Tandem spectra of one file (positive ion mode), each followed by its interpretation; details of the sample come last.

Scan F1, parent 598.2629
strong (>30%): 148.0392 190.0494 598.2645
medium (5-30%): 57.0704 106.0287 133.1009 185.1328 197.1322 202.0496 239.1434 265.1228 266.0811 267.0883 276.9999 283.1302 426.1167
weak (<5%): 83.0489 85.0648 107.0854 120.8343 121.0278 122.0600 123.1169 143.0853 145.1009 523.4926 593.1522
[M+H]+ of C32H39NO10; a weak lead is Pyripyropene B, CCC(=O)OCC1(C)C(OC(C)=O)CCC2(C)C1CC(OC(C)=O)C1(C)Oc3cc(-c4cccnc4)oc(=O)c3C(O)C21 or something close to it. Retention 536 s.
Assigned peaks: m/z 57.0704 C4H9+; m/z 83.0489 C5H7O+; m/z 85.0648 C5H9O+; m/z 106.0287 C6H4NO+; m/z 107.0854 C8H11+; m/z 121.0278 C7H5O2+; m/z 122.0600 C7H8NO+; m/z 123.1169 C9H15+; m/z 133.1009 C10H13+; m/z 143.0853 C11H11+; m/z 145.1009 C11H13+; m/z 148.0392 C8H6NO2+; m/z 185.1328 C14H17+; m/z 190.0494 C10H8NO3+; m/z 197.1322 C15H17+; m/z 202.0496 C11H8NO3+; m/z 239.1434 C17H19O+; m/z 265.1228 C18H17O2+; m/z 266.0811 C16H12NO3+; m/z 426.1167 C22H20NO8+; m/z 598.2645 C32H40NO10+ precursor
Structure candidates for C32H39NO10 [M+H]+, most likely first: Pyripyropene B, CCC(=O)OCC1(C)C(OC(C)=O)CCC2(C)C1CC(OC(C)=O)C1(C)Oc3cc(-c4cccnc4)oc(=O)c3C(O)C21: 20%; Pyripyropene C, CCC(=O)OC1CC2C(C)(COC(C)=O)C(OC(C)=O)CCC2(C)C2C(O)c3c(cc(-c4cccnc4)oc3=O)OC12C: 13%; Pyripyropene D, CCC(=O)OC1CCC2(C)C(CC(OC(C)=O)C3(C)Oc4cc(-c5cccnc5)oc(=O)c4C(O)C23)C1(C)COC(C)=O: 13%; CCC(=O)OCC1(COC(C)=O)C(OC(C)=O)CCC2(C)C3C(O)c4c(cc(-c5cccnc5)oc4=O)OC3(C)CCC21: 7%; none of these: 47%

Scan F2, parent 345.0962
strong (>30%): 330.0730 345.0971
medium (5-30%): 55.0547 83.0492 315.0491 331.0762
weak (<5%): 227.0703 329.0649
Likely Pachypodol, COc1cc(O)c2c(=O)c(OC)c(-c3ccc(O)c(OC)c3)oc2c1 or a close isomer (C18H16O7, [M+H]+). Retention 537 s.
Assigned peaks: m/z 55.0547 C4H7+; m/z 83.0492 C5H7O+; m/z 227.0703 C14H11O3+; m/z 315.0491 C16H11O7+ (loss of C2H6); m/z 329.0649 C17H13O7+ (loss of CH4); m/z 330.0730 C17H14O7+•; m/z 345.0971 C18H17O7+ precursor
Structure candidates for C18H16O7 [M+H]+, most likely first: Pachypodol, COc1cc(O)c2c(=O)c(OC)c(-c3ccc(O)c(OC)c3)oc2c1: 39%; Ayanin, COc1cc(O)c2c(=O)c(OC)c(-c3ccc(OC)c(O)c3)oc2c1: 14%; COc1ccc(-c2oc3cc(O)c(OC)cc3c(=O)c2OC)cc1O: 3%; none of these: 44%

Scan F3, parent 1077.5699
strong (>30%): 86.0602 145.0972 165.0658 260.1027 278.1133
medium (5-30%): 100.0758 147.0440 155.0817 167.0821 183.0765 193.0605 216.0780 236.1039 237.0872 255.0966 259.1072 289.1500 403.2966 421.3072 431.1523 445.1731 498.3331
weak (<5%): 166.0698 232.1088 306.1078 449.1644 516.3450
Fragments with one fitting formula: 155.0817 C7H11N2O2+, 145.0972 C6H13N2O2+, 100.0758 C5H10NO+, 86.0602 C4H8NO+. Formula: undetermined. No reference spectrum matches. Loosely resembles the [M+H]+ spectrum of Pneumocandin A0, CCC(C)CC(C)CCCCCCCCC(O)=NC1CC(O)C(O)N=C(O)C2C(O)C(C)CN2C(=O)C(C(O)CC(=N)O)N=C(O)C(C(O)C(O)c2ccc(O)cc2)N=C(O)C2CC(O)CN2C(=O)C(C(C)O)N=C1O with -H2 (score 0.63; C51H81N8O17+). Retention 539 s.

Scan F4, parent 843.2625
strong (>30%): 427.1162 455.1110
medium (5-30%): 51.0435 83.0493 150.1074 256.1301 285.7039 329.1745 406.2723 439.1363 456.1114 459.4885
Ion formula probably C46H44NaO14+. Retention 539 s.
Assigned peaks: m/z 83.0493 C5H7O+; m/z 329.1745 C20H25O4+

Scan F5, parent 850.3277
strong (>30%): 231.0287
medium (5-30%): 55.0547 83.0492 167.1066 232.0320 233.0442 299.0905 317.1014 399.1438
Tentatively CC=C(C)C(=O)OC(COc1c2occc2c(OC)c2ccc(=O)oc12)C(C)(C)O (C22H24O8, [2M+NH4]+). Another ion of the same compound would help confirm this. Retention 539 s.
Assigned peaks: m/z 55.0547 C4H7+; m/z 83.0492 C5H7O+; m/z 167.1066 C10H15O2+; m/z 231.0287 C12H7O5+; m/z 233.0442 C12H9O5+; m/z 299.0905 C17H15O5+; m/z 317.1014 C17H17O6+; m/z 399.1438 C22H23O7+

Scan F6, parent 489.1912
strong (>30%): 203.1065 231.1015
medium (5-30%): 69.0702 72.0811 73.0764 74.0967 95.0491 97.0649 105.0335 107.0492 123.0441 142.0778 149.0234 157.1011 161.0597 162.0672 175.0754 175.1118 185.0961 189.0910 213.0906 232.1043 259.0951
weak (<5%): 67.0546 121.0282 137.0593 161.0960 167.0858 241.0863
Ion formula probably C29H29O7+. Retention 543 s.
Assigned peaks: m/z 67.0546 C5H7+; m/z 69.0702 C5H9+; m/z 95.0491 C6H7O+; m/z 97.0649 C6H9O+; m/z 105.0335 C7H5O+; m/z 107.0492 C7H7O+; m/z 121.0282 C7H5O2+; m/z 123.0441 C7H7O2+; m/z 137.0593 C8H9O2+; m/z 149.0234 C8H5O3+; m/z 157.1011 C12H13+; m/z 161.0597 C10H9O2+; m/z 161.0960 C11H13O+; m/z 167.0858 C13H11+; m/z 175.0754 C11H11O2+; m/z 175.1118 C12H15O+; m/z 185.0961 C13H13O+; m/z 189.0910 C12H13O2+; m/z 203.1065 C13H15O2+; m/z 213.0906 C14H13O2+; m/z 231.1015 C14H15O3+; m/z 241.0863 C15H13O3+; m/z 259.0951 C15H15O4+

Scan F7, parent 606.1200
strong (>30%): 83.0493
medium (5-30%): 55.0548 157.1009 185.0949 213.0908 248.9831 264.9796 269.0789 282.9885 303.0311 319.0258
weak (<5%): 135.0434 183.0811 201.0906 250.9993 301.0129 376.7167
Fragments with one fitting formula: 157.1009 C12H13+, 83.0493 C5H7O+, 55.0548 C4H7+. Formula: undetermined. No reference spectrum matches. Retention 544 s.

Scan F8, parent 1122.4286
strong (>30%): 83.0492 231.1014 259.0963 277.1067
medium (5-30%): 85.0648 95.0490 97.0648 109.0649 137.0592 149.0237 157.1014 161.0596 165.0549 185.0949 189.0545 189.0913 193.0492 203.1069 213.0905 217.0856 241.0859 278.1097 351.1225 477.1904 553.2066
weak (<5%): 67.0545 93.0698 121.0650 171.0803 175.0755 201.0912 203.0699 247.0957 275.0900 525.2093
Likely CC(C)=CC(O)C12OC1C(=O)C1=C(C2=O)C2OC(C)C1C1C(C)OC=C3C(=O)C4(C(O)C=C(C)C)OC4C(=O)C321 or a close isomer (C30H32O10, [2M+NH4]+). Another ion of the same compound would help confirm this. Retention 544 s.
Assigned peaks: m/z 67.0545 C5H7+; m/z 83.0492 C5H7O+; m/z 85.0648 C5H9O+; m/z 93.0698 C7H9+; m/z 95.0490 C6H7O+; m/z 97.0648 C6H9O+; m/z 109.0649 C7H9O+; m/z 121.0650 C8H9O+; m/z 137.0592 C8H9O2+; m/z 149.0237 C8H5O3+; m/z 157.1014 C12H13+; m/z 161.0596 C10H9O2+; m/z 165.0549 C9H9O3+; m/z 171.0803 C12H11O+; m/z 175.0755 C11H11O2+; m/z 189.0545 C11H9O3+; m/z 189.0913 C12H13O2+; m/z 193.0492 C10H9O4+; m/z 201.0912 C13H13O2+; m/z 203.0699 C12H11O3+; m/z 203.1069 C13H15O2+; m/z 213.0905 C14H13O2+; m/z 217.0856 C13H13O3+; m/z 231.1014 C14H15O3+; m/z 241.0859 C15H13O3+; m/z 247.0957 C14H15O4+; m/z 259.0963 C15H15O4+; m/z 275.0900 C15H15O5+; m/z 277.1067 C15H17O5+; m/z 351.1225 C21H19O5+; m/z 477.1904 C28H29O7+

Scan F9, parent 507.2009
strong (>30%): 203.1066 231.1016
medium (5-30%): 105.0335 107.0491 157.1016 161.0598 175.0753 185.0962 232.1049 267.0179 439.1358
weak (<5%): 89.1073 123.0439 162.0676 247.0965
C29H31O8+; most likely C29H30O8 as [M+H]+. No structure assigned. Retention 544 s.
Assigned peaks: m/z 105.0335 C7H5O+; m/z 107.0491 C7H7O+; m/z 123.0439 C7H7O2+; m/z 157.1016 C12H13+; m/z 161.0598 C10H9O2+; m/z 175.0753 C11H11O2+; m/z 185.0962 C13H13O+; m/z 203.1066 C13H15O2+; m/z 231.1016 C14H15O3+; m/z 247.0965 C14H15O4+

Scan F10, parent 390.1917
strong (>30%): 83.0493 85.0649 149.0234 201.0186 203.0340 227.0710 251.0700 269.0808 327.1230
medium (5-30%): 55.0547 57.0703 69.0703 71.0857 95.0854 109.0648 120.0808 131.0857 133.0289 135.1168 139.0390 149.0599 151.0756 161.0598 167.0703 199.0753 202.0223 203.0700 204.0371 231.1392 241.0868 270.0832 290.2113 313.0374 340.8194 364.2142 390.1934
C21H28NO6+; most likely C21H24O6 as [M+NH4]+. No structure assigned. Retention 546 s.
Assigned peaks: m/z 55.0547 C4H7+; m/z 57.0703 C4H9+; m/z 69.0703 C5H9+; m/z 71.0857 C5H11+; m/z 83.0493 C5H7O+; m/z 85.0649 C5H9O+; m/z 95.0854 C7H11+; m/z 109.0648 C7H9O+; m/z 131.0857 C10H11+; m/z 133.0289 C8H5O2+; m/z 135.1168 C10H15+; m/z 139.0390 C7H7O3+; m/z 149.0234 C8H5O3+; m/z 149.0599 C9H9O2+; m/z 151.0756 C9H11O2+; m/z 161.0598 C10H9O2+; m/z 167.0703 C9H11O3+; m/z 199.0753 C13H11O2+; m/z 203.0340 C11H7O4+; m/z 203.0700 C12H11O3+; m/z 227.0710 C14H11O3+; m/z 231.1392 C15H19O2+; m/z 241.0868 C15H13O3+; m/z 290.2113 C18H28NO2+ (loss of C3O4); m/z 327.1230 C19H19O5+ (loss of C2H9NO); m/z 390.1934 C21H28NO6+ precursor

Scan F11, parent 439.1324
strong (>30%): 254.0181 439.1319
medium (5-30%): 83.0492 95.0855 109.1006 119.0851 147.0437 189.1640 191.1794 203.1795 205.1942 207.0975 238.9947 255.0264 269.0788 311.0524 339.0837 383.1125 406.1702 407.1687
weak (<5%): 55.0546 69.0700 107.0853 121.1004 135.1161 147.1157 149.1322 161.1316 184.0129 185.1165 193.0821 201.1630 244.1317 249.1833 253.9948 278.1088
Fragments with one fitting formula: 161.1316 C12H17+, 149.1322 C11H17+, 135.1161 C10H15+, 121.1004 C9H13+, 119.0851 C9H11+, 109.1006 C8H13+, 107.0853 C8H11+, 95.0855 C7H11+, 83.0492 C5H7O+, 69.0700 C5H9+, 55.0546 C4H7+. Formula: undetermined. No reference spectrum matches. Retention 548 s.

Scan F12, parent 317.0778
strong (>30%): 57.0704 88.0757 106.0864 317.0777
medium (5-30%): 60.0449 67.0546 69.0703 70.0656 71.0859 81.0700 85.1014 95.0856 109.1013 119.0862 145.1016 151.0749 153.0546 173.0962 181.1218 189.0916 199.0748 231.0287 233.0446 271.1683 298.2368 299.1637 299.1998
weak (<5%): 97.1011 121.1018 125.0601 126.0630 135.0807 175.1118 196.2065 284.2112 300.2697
Fragments with one fitting formula: 145.1016 C11H13+, 119.0862 C9H11+, 109.1013 C8H13+, 106.0864 C4H12NO2+, 95.0856 C7H11+, 88.0757 C4H10NO+, 85.1014 C6H13+, 81.0700 C6H9+, 71.0859 C5H11+, 70.0656 C4H8N+, 69.0703 C5H9+, 67.0546 C5H7+, 60.0449 C2H6NO+, 57.0704 C4H9+. Formula: undetermined. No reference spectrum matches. Retention 556 s.

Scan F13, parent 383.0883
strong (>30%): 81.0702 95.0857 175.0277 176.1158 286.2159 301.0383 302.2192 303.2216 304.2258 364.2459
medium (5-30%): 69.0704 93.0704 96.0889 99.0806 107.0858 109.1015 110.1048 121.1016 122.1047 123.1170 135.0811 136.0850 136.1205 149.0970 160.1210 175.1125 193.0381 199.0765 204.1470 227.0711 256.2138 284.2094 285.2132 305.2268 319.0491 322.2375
Ion formula probably C19H20KO6+. Another ion of the same compound would help confirm this. Some main peaks are unassigned, so the spectrum may be mixed. Retention 558 s.

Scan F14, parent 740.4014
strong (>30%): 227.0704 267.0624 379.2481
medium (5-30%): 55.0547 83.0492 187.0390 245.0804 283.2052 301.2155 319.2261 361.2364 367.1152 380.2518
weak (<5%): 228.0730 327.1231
Fragments with one fitting formula: 83.0492 C5H7O+, 55.0547 C4H7+. Formula: undetermined. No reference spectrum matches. Retention 559 s.

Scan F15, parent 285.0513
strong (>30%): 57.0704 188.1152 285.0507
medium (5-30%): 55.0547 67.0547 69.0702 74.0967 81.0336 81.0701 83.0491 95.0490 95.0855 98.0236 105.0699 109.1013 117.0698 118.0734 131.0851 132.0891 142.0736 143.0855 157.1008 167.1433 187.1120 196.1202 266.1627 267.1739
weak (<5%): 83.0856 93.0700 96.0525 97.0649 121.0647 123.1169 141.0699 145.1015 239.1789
Fragments with one fitting formula: 145.1015 C11H13+, 143.0855 C11H11+, 141.0699 C11H9+, 131.0851 C10H11+, 117.0698 C9H9+, 109.1013 C8H13+, 105.0699 C8H9+, 98.0236 C4H4NO2+, 97.0649 C6H9O+, 95.0855 C7H11+, 93.0700 C7H9+, 83.0856 C6H11+, 81.0701 C6H9+, 81.0336 C5H5O+, 74.0967 C4H12N+, 69.0702 C5H9+, 67.0547 C5H7+, 57.0704 C4H9+, 55.0547 C4H7+. Formula: undetermined. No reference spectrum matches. Retention 568 s.

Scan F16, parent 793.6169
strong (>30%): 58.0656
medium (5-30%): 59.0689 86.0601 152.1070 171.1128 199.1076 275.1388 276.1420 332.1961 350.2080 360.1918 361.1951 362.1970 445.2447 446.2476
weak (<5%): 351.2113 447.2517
Fragments with one fitting formula: 86.0601 C4H8NO+, 58.0656 C3H8N+. Formula: undetermined. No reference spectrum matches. Retention 569 s.

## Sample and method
Instrument: Q-Exactive plus
Method: MS1 resolution 17K, TOP8
Run type: standard
Dose: concentration level 1
Material: NIH standard mixture
Project: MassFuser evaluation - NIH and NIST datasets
